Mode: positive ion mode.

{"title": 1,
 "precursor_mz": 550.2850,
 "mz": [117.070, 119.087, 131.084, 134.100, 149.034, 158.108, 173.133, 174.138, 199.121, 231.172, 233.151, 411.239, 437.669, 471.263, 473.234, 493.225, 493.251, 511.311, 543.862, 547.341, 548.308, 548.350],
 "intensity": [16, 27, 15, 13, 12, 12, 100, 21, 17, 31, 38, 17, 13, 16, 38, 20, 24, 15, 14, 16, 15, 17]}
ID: Tentative composition C25H44NO12+. A better scan would help confirm this. Eluted at 5.2 min.

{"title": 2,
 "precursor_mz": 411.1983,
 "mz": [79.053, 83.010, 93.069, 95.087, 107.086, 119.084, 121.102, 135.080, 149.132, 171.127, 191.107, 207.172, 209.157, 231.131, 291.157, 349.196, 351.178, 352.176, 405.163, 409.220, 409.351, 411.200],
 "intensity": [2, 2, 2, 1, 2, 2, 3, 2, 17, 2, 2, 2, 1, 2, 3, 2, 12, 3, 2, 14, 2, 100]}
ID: Ion C19H32NaO8+, likely [M+Na]+ of C19H32O8; structure open. A better scan would help confirm this. Confidence 0.84. Eluted at 5.3 min.
Fragment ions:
  79.053 = C6H7+
  83.010 = C2H4NaO2+
  95.087 = C7H11+
  107.086 = C8H11+
  121.102 = C9H13+
  135.080 = C9H11O+
  149.132 = C11H17+
  191.107 = C12H15O2+
  207.172 = C12H24NaO+
  291.157 = C15H24NaO4+
  351.178 = C17H28NaO6+
  411.200 = C19H32NaO8+ (precursor)

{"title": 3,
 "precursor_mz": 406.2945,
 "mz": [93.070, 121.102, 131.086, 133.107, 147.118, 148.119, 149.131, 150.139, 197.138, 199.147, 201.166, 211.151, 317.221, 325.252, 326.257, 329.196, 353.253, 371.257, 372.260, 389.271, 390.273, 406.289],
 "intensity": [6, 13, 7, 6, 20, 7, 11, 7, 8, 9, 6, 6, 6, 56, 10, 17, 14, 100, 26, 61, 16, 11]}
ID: Ion formula C24H40NO4+; adduct and structure open. A better scan would help confirm this. Confidence 0.97. Eluted at 5.2 min.
Candidates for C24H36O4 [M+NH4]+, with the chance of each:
  3,12-Diketocholanic acid, CC(CCC(=O)O)C1CCC2C3CCC4CC(=O)CCC4(C)C3CC(=O)C12C 22%
  7alpha-hydroxy-3-oxochol-4-en-24-oate, CC(CCC(=O)O)C1CCC2C3C(O)CC4=CC(=O)CCC4(C)C3CCC12C 5%
  3,7-Diketocholanic acid, CC(CCC(=O)O)C1CCC2C3C(=O)CC4CC(=O)CCC4(C)C3CCC12C 5%
  other 68%
Fragment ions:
  93.070 = C7H9+
  121.102 = C9H13+
  131.086 = C10H11+
  147.118 = C11H15+
  325.252 = C23H33O+
  371.257 = C24H35O3+

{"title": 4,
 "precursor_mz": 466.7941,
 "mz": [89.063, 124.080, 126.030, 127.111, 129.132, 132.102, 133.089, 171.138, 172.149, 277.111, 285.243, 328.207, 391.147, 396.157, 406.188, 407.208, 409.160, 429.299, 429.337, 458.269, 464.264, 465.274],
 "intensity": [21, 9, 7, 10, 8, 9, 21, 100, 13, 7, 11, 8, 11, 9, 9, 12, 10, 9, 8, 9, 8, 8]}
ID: By mass alone: 171.138 C10H19O2+, 132.102 C6H14NO2+. Eluted at 5.2 min.

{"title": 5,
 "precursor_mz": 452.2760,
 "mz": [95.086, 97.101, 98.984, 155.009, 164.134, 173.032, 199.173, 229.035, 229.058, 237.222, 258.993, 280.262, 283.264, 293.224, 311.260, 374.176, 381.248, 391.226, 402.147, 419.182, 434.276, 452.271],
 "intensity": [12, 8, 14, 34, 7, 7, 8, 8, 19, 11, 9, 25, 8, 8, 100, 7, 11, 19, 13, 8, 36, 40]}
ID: Tentative composition C21H43NO7P+. Eluted at 5.6 min.

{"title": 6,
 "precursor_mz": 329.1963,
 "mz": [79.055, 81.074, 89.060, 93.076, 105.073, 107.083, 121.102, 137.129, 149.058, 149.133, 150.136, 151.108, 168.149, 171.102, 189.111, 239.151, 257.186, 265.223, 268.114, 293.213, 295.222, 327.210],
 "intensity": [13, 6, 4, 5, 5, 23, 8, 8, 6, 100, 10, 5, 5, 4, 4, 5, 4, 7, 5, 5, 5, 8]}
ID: Tentative composition C17H29O6+. Confidence 0.56. Eluted at 5.4 min.
Fragment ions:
  79.055 = C6H7+
  89.060 = C4H9O2+
  149.133 = C11H17+
  171.102 = C9H15O3+

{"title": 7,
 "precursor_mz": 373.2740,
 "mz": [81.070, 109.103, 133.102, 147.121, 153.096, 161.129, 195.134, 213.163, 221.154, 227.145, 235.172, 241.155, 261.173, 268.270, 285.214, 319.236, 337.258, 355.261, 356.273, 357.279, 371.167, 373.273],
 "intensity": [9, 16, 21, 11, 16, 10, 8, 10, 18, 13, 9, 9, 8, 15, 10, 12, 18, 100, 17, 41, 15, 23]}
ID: Ion formula C24H37O3+; adduct and structure open. Eluted at 5.5 min.

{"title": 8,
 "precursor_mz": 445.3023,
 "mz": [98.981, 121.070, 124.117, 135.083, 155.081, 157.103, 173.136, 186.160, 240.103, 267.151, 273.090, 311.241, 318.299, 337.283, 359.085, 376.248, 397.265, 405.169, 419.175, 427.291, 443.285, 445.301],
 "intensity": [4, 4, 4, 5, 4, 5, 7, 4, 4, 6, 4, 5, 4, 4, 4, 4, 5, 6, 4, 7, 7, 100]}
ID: Tentative composition C24H42N2NaO4+. Another ion of the same compound would help confirm this. Eluted at 5.5 min.

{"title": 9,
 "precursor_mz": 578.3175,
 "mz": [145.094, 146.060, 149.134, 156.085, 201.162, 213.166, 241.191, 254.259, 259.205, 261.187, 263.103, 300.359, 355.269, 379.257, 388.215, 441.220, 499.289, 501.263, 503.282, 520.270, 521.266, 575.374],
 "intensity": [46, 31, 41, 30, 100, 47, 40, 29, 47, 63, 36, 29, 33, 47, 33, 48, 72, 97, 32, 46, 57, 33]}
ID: Tentative composition C27H48NO12+. A better scan would help confirm this. Eluted at 5.6 min.

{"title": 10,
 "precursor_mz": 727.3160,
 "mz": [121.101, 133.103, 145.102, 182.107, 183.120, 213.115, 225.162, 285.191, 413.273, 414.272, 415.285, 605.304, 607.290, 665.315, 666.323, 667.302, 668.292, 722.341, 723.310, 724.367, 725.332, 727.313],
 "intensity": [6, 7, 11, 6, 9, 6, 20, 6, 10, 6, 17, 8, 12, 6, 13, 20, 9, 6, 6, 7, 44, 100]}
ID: Tentative composition C33H52NaO16+. A better scan would help confirm this. Eluted at 5.5 min.

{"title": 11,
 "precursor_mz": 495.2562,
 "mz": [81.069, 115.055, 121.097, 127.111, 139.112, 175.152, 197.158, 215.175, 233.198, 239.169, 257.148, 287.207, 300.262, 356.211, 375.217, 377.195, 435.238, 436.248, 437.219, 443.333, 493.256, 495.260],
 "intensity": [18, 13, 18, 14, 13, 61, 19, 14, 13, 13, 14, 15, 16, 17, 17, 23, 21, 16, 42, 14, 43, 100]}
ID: By mass alone: 139.112 C9H15O+, 121.097 C4H13N2O2+, 115.055 C9H7+. Eluted at 5.4 min.

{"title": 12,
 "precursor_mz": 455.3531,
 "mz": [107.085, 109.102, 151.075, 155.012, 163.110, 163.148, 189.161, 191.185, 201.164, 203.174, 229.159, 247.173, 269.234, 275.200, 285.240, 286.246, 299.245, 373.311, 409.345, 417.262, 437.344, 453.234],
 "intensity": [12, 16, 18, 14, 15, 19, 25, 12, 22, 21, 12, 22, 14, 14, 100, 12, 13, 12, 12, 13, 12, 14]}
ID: Tentative composition C30H47O3+. Eluted at 5.3 min.

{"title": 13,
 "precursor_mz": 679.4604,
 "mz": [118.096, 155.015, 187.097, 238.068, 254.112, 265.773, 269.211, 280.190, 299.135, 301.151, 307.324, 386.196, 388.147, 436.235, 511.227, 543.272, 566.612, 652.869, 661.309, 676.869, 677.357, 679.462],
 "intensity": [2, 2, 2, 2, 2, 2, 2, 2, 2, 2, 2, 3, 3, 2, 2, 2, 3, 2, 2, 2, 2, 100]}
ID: Tentative composition C33H68NaO12+. Another ion of the same compound would help confirm this. Eluted at 5.4 min.

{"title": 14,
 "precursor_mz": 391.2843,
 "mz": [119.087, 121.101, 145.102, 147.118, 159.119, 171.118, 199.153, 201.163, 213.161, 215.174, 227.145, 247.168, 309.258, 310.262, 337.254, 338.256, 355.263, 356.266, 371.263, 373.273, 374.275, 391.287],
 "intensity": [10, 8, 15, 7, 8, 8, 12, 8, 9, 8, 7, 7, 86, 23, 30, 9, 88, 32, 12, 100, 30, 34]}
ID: Ion formula C24H39O4+; adduct and structure open. A better scan would help confirm this. Confidence 0.98. Eluted at 5.2 min.
Fragment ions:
  121.101 = C9H13+
  145.102 = C11H13+
  171.118 = C13H15+
  309.258 = C23H33+
  337.254 = C24H33O+
  355.263 = C24H35O2+
  373.273 = C24H37O3+
  391.287 = C24H39O4+ (precursor)

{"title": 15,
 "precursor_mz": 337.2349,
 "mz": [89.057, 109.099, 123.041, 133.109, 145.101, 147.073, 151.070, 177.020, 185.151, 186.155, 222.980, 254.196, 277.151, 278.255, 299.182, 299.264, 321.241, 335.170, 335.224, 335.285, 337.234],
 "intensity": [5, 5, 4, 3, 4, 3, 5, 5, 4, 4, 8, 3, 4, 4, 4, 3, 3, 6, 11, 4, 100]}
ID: Tentative composition C18H34NaO4+. A better scan would help confirm this. Eluted at 5.3 min.

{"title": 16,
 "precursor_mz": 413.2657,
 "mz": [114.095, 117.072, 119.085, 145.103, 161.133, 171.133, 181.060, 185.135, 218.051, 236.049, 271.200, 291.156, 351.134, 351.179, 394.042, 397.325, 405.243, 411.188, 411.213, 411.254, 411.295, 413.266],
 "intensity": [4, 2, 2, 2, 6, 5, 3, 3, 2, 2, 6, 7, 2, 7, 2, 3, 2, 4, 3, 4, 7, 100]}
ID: Ion C24H38NaO4+, likely [M+Na]+ of C24H38O4; structure open. Eluted at 5.2 min.

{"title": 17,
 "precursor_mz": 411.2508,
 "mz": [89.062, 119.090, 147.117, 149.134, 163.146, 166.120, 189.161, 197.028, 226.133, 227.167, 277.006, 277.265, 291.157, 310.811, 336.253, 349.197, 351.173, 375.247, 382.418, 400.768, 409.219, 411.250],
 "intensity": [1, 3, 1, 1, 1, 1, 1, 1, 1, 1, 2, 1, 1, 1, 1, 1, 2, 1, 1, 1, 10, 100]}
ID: Tentative composition C24H36NaO4+. A better scan would help confirm this. Eluted at 5.3 min.

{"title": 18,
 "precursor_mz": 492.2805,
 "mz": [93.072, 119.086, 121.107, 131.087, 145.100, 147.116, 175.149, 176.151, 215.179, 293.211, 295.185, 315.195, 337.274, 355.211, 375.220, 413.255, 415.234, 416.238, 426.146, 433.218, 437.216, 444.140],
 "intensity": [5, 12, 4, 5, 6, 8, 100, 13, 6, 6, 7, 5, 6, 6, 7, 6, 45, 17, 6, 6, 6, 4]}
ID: Ion C23H42NO10+, likely [M+NH4]+ of C23H38O10; structure open. Likely class: Carboxylic acids and derivatives. Confidence 0.82. Eluted at 5.6 min.
Candidates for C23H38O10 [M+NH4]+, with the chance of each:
  (4,6,7,9-tetraacetyloxy-5-propyldecan-2-yl) acetate, CCCC(C(CC(C)OC(C)=O)OC(C)=O)C(OC(C)=O)C(CC(C)OC(C)=O)OC(C)=O 9%
  CCCC(CC(CC(CC(CC(C)OC(C)=O)OC(C)=O)OC(C)=O)OC(C)=O)OC(C)=O (in silico) 5%
  other 86%
Fragment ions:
  119.086 = C9H11+
  131.087 = C10H11+
  147.116 = C11H15+
  175.149 = C13H19+
  215.179 = C16H23+
  293.211 = C18H29O3+
  315.195 = C20H27O3+
  337.274 = C21H37O3+
  355.211 = C19H31O6+
  413.255 = C22H37O7+
  415.234 = C21H35O8+

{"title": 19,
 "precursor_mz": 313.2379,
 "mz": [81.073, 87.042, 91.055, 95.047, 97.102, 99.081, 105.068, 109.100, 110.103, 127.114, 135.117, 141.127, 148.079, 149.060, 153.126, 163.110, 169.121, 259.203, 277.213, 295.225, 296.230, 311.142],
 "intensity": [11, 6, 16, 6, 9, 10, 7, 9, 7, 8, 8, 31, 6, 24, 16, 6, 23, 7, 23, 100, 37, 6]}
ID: Tentative composition C18H33O4+. Eluted at 5.5 min.

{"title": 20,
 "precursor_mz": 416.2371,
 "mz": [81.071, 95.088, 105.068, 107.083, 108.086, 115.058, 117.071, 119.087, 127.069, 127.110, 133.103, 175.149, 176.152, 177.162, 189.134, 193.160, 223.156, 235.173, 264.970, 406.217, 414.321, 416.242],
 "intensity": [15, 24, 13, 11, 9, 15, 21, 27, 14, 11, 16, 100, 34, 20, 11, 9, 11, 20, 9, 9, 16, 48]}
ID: Tentative composition C23H34N3O2S+. Confidence 0.52. Eluted at 5.6 min.
Fragment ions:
  115.058 = C6H11S+
  117.071 = C9H9+
  175.149 = C13H19+
  223.156 = C13H21NO2+•
  235.173 = C12H27O2S+

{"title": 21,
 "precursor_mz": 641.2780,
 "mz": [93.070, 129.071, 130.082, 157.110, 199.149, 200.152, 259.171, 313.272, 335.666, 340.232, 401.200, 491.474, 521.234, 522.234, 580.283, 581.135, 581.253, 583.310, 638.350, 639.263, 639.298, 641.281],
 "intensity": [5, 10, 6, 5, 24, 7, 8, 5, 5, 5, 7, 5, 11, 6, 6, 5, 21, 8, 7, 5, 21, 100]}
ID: Tentative composition C29H46NaO14+. A better scan would help confirm this. Eluted at 5.4 min.

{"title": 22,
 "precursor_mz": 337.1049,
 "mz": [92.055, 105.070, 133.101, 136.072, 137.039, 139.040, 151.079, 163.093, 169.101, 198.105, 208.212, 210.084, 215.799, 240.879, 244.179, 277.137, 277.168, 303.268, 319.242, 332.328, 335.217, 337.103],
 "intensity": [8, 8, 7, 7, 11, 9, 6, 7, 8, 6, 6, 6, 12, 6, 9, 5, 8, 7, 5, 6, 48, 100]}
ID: Tentative composition C18H18NaO5+. A better scan would help confirm this. Eluted at 5.5 min.

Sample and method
Source: Homo sapiens
Mass spectrometer: maXis impact HD
Material: stool (fecal swab)
Method: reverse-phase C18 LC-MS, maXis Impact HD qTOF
Extract: 90% ethanol-water
Project: American Gut Phase 1 - Metabolomics
